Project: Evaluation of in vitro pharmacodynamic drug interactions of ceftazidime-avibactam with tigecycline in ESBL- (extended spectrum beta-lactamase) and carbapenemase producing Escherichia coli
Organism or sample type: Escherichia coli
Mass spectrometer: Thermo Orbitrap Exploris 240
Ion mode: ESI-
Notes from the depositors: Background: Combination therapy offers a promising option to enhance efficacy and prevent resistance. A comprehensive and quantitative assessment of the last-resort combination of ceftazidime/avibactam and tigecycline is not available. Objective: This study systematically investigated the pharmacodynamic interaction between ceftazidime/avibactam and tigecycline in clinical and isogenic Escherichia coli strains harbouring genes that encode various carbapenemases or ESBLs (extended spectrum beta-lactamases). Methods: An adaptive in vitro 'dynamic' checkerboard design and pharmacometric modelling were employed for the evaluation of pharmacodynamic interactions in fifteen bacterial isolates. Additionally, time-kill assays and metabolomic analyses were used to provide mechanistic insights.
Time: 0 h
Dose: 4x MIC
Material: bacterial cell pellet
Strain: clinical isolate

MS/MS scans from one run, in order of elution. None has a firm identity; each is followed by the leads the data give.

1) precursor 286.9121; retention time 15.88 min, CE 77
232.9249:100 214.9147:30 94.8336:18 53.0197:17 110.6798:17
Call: Likely inorganic or metal-containing ion. This scan alone may not settle the call. (p = 0.78)

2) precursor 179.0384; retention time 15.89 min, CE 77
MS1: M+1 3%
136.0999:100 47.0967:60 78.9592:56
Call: Likely inorganic or metal-containing ion. This scan alone may not settle the call. (p = 0.78)

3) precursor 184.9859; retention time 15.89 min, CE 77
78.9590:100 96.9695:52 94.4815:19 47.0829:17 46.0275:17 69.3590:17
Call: Ion C3H6O7P-, likely [M-H]- of C3H7O7P; structure open. (p = 0.96).
Structure candidates for C3H7O7P [M-H]-, most likely first: 3-phosphoglyceric acid, O=C(O)C(O)COP(=O)(O)O 0.41 | 2-phosphoglyceric acid, O=C(O)C(CO)OP(=O)(O)O 0.29 | (3-hydroperoxy-2-oxopropyl) dihydrogen phosphate, O=C(COO)COP(=O)(O)O 0.05 | something else 0.25
Peaks: m/z 78.9590 O3P- | m/z 96.9695 H2O4P- (loss of C3H4O3)
